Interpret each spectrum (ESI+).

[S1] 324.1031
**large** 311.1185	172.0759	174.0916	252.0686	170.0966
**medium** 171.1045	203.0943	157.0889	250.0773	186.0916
Best ion formula, uncertain: C17H19NNaO2S+. Another ion of the same compound would help confirm this. Estimated probability 0.63. It comes off at 28.2 min.
Peak assignments: m/z 203.0943 C12H13NO2+•; m/z 186.0916 C12H12NO+; m/z 172.0759 C11H10NO+; m/z 157.0889 C11H11N+•

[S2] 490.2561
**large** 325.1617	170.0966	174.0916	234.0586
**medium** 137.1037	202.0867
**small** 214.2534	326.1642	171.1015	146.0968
Low-mass fragments fit 146.0968 C10H12N+. It comes off at 28.1 min.

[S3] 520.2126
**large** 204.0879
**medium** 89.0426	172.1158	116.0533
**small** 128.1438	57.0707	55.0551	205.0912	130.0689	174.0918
Tentative formulas, best first: C25H34N3O7S+, score 0.15. Low-mass fragments fit 128.1438 C8H18N+, 57.0707 C4H9+, 55.0551 C4H7+. It comes off at 28.1 min.

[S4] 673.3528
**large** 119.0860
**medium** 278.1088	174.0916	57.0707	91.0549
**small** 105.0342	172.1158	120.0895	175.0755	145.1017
Low-mass fragments fit 145.1017 C11H13+, 119.0860 C9H11+, 91.0549 C7H7+, 57.0707 C4H9+. It comes off at 28.1 min.

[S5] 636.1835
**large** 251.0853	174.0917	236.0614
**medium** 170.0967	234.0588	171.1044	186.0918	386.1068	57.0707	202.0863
Low-mass fragments fit 57.0707 C4H9+. It comes off at 28.1 min.

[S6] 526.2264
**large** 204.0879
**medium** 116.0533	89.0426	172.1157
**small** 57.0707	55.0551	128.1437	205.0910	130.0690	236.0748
Tentative formulas, best first: C29H36NO6S+, score 0.67. Assuming C29H36NO6S+: main product ions: 236.0748 C12H14NO2S+, 204.0879 C8H14NO5+, 172.1157 C9H18NS+, 130.0690 C6H12NS+, 128.1437 C8H18N+, 116.0533 C5H10NS+, 89.0426 C4H9S+, 57.0707 C4H9+, 55.0551 C4H7+. It comes off at 28.2 min.

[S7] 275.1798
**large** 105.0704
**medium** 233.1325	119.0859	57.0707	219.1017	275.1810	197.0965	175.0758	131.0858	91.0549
Best ion formula, uncertain: C21H23+. Estimated probability 0.54. It comes off at 28.1 min.
Peak assignments: m/z 275.1810 C21H23+ (precursor); m/z 131.0858 C10H11+; m/z 119.0859 C9H11+; m/z 105.0704 C8H9+; m/z 91.0549 C7H7+; m/z 57.0707 C4H9+

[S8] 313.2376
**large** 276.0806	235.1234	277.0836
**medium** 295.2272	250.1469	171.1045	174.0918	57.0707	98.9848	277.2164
Best ion formula, uncertain: C18H33O4+. Some main peaks are unassigned, so the spectrum may be mixed. It comes off at 28.1 min.

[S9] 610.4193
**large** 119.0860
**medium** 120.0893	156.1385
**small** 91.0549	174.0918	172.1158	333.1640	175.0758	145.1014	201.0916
Low-mass fragments fit 145.1014 C11H13+, 119.0860 C9H11+, 91.0549 C7H7+. It comes off at 28.1 min.

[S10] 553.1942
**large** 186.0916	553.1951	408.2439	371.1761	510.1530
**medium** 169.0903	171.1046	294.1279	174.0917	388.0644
No annotation. It comes off at 28.2 min.

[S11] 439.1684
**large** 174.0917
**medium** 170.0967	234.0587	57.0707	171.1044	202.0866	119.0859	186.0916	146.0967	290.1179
Low-mass fragments fit 146.0967 C10H12N+, 119.0859 C9H11+, 57.0707 C4H9+. It comes off at 28.2 min.

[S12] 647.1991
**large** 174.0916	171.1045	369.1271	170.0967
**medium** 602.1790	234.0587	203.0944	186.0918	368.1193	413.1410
Losses from the precursor: CH3NO to 602.1790. It comes off at 28.2 min.

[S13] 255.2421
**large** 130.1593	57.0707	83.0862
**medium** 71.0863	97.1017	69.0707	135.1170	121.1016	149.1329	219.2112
Likely formula C15H30N2O ([M+H]+, ion C15H31N2O+). Estimated probability 0.76. It comes off at 28.1 min.
Peak assignments: m/z 135.1170 C10H15+; m/z 130.1593 C8H20N+; m/z 121.1016 C9H13+; m/z 97.1017 C7H13+; m/z 83.0862 C6H11+; m/z 71.0863 C5H11+; m/z 69.0707 C5H9+; m/z 57.0707 C4H9+

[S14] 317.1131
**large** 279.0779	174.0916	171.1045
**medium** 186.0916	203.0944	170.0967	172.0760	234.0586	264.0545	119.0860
Tentative formulas, best first: C16H17N2O5+, score 0.49. Low-mass fragments fit 119.0860 C9H11+. It comes off at 28.1 min.

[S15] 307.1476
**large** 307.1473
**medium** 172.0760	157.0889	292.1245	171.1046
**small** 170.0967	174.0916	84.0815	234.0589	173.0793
Likely formula C16H22N2O2S ([M+H]+, ion C16H23N2O2S+). Class: Naphthalenes. Estimated probability 0.85. It comes off at 28.1 min.
Peak assignments: m/z 307.1473 C16H23N2O2S+ (precursor); m/z 292.1245 C15H20N2O2S+•; m/z 234.0589 C12H12NO2S+; m/z 172.0760 C11H10NO+; m/z 157.0889 C11H11N+•; m/z 84.0815 C5H10N+

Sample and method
Source given for the study: environmental samples
Method: amino acid targeted analysis
Material: fracking fluid
Dataset: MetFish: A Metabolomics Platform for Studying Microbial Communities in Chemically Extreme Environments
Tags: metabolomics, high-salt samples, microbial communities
